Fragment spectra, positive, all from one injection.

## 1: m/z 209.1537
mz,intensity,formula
209.154,100,precursor
191.180,23,
191.143,16,C13H19O+
191.107,10,
181.065,6,
173.133,9,C13H17+
163.148,14,C12H19+
163.112,8,C11H15O+
153.127,13,C10H17O+
153.091,17,C9H13O2+
149.133,17,C11H17+
149.096,9,C10H13O+
137.039,9,
135.117,20,C10H15+
135.080,11,C9H11O+
133.101,9,C10H13+
125.096,13,C8H13O+
123.023,11,
121.101,13,C9H13+
113.096,14,C7H13O+
109.101,14,C8H13+
107.085,13,C8H11+
95.086,17,C7H11+
93.070,9,C7H9+
85.101,11,C6H13+
81.070,6,C6H9+
59.049,6,C3H7O+
57.070,7,C4H9+
Result: The ion is C13H21O2+. Observed at 37.3 min.

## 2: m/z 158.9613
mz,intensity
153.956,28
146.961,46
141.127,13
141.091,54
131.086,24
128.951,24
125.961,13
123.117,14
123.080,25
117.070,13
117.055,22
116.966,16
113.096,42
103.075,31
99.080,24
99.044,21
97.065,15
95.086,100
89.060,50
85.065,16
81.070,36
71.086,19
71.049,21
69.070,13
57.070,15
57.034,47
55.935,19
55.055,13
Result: Precursor loses CH2O to 128.951. Formula: undetermined. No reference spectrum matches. Observed at 36.5 min.

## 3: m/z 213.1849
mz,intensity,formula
213.185,48,precursor
195.174,33,C13H23O+
195.138,98,
190.001,84,
177.164,67,C13H21+
167.143,31,C11H19O+
153.092,46,
149.132,22,C11H17+
139.111,34,C9H15O+
139.076,43,
137.096,25,
135.117,43,C10H15+
125.096,24,C8H13O+
121.101,42,
116.972,54,
115.075,20,C6H11O2+
111.117,47,C8H15+
111.080,46,C7H11O+
109.101,26,C8H13+
107.086,24,C8H11+
99.081,28,C6H11O+
97.101,51,C7H13+
97.065,20,C6H9O+
95.086,53,C7H11+
83.086,84,C6H11+
81.070,20,C6H9+
69.070,100,C5H9+
57.070,44,C4H9+
Result: Ion C13H25O2+, likely [M+H]+ of C13H24O2; structure open. Observed at 34.9 min.

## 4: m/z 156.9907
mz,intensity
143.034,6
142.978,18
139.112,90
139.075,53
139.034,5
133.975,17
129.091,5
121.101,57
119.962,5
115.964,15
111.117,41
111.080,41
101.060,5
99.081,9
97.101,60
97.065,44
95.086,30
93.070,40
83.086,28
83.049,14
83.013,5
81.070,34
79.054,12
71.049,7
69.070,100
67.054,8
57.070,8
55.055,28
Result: Small ions: 83.013 C4H3O2+. Formula: undetermined. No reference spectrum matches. Observed at 35.4 min.

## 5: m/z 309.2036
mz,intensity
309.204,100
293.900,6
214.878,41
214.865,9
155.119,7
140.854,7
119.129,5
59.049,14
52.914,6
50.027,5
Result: Small ions: 119.129 C4H15N4+, 59.049 C3H7O+. Formula: undetermined. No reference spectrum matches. Observed at 34.6 min.

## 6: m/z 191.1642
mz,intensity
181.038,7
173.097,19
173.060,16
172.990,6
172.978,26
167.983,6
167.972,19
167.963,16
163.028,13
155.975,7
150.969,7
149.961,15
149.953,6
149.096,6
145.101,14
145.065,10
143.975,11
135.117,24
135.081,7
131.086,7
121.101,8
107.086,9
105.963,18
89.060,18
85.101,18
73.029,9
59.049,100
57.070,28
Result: Ion C10H23O3+, likely [M+H]+ of C10H22O3; structure open. Observed at 35.3 min.

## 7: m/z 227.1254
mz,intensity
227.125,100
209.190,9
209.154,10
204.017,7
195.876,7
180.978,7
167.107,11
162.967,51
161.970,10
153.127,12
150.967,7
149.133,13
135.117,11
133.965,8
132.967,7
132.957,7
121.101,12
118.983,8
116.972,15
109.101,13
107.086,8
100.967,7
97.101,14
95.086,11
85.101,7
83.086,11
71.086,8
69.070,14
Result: Small ions: 97.101 C7H13+, 85.101 C6H13+, 83.086 C6H11+, 71.086 C5H11+, 69.070 C5H9+. Formula: undetermined. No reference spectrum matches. Observed at 34.8 min.

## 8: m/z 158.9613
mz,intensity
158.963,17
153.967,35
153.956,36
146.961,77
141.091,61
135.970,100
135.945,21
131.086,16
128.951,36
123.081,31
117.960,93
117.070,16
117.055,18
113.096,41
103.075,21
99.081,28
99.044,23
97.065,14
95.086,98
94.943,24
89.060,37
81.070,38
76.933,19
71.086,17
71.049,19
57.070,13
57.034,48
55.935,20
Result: Precursor loses CH2O to 128.951. Formula: undetermined. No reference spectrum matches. Observed at 35.0 min.

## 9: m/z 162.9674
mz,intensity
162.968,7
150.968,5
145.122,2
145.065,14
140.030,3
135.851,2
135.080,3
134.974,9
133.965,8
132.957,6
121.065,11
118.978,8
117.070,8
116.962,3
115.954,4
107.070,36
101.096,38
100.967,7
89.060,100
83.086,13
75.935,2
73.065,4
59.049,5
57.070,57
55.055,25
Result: Formula: undetermined. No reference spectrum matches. Observed at 35.4 min.

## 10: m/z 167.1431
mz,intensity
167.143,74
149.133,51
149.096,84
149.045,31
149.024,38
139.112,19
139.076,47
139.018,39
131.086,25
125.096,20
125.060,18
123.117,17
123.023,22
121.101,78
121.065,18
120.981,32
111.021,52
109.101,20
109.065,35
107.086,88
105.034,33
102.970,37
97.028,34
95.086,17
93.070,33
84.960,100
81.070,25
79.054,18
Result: The ion is C11H19O+. This scan alone may not settle the call. Observed at 35.2 min.

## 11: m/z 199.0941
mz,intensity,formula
199.094,100,precursor
197.215,5,
181.122,6,
163.148,9,
123.081,6,C8H11O+
121.102,5,
111.117,48,
97.101,6,C7H13+
97.065,4,C6H9O+
83.086,7,C6H11+
81.070,5,C6H9+
74.096,6,
69.070,44,C5H9+
57.070,5,C4H9+
55.055,6,C4H7+
Result: Tentative composition C8H16NaO4+. Observed at 34.6 min.

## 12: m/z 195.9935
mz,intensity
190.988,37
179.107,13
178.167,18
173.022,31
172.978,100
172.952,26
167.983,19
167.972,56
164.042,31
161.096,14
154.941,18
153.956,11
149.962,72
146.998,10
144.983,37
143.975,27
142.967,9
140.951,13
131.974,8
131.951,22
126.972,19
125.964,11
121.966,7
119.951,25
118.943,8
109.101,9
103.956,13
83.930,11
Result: Formula: undetermined. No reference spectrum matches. Observed at 35.5 min.

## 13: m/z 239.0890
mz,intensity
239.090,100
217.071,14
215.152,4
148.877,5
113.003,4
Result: Tentative composition C10H16NaO5+. Another ion of the same compound would help confirm this. Observed at 34.6 min.

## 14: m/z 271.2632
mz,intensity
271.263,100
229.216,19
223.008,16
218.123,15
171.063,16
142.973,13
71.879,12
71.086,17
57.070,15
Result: Ion C17H35O2+, likely [M+H]+ of C17H34O2; structure open. Observed at 34.8 min.

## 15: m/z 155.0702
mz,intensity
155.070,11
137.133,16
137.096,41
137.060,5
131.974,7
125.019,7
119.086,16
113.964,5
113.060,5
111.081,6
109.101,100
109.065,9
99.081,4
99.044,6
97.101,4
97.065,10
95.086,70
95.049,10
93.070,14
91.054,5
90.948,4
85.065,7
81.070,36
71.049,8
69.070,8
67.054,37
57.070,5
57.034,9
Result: Ion C8H11O3+, likely [M+H]+ of C8H10O3; structure open. Observed at 37.0 min.

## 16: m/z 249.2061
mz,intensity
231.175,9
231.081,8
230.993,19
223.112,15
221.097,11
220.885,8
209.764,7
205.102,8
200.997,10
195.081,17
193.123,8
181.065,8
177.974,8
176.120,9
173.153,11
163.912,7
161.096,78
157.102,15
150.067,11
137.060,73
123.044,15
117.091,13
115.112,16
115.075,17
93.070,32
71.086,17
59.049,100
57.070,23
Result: Ion C13H29O4+, likely [M+H]+ of C13H28O4; structure open. Observed at 37.3 min.

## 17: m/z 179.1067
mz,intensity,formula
179.107,100,precursor
161.133,12,
161.096,50,C11H13O+
161.060,12,
161.012,14,
155.975,25,
151.028,15,
151.018,36,
143.975,9,
139.018,8,
137.060,7,C8H9O2+
133.064,6,C9H9O+
133.017,8,
123.117,6,C9H15+
123.080,6,C8H11O+
123.023,7,
121.065,11,C8H9O+
119.086,32,C9H11+
109.101,8,C8H13+
105.034,17,C7H5O+
102.970,7,
97.008,10,
95.086,8,C7H11+
91.054,5,C7H7+
84.960,18,
81.070,5,C6H9+
73.028,10,C3H5O2+
59.049,25,C3H7O+
Result: Ion C11H15O2+, likely [M+H]+ of C11H14O2; structure open. Observed at 35.2 min.

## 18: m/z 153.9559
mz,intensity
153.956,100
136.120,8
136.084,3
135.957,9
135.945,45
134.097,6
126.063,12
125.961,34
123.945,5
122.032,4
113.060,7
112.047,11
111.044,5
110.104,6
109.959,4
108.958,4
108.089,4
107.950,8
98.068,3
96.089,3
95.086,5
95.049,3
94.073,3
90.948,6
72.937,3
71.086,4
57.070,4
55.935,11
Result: Probably not a sample metabolite as such: iron adduct ion, FeCH6O5+. Observed at 35.2 min.

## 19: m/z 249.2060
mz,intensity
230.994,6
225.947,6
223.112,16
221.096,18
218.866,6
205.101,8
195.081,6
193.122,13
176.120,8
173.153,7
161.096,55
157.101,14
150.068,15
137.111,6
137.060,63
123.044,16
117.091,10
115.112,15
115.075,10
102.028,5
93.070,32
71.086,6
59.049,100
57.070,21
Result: Ion C13H29O4+, likely [M+H]+ of C13H28O4; structure open. Observed at 35.9 min.

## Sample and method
Method: laboratory 24
Run type: blank
Data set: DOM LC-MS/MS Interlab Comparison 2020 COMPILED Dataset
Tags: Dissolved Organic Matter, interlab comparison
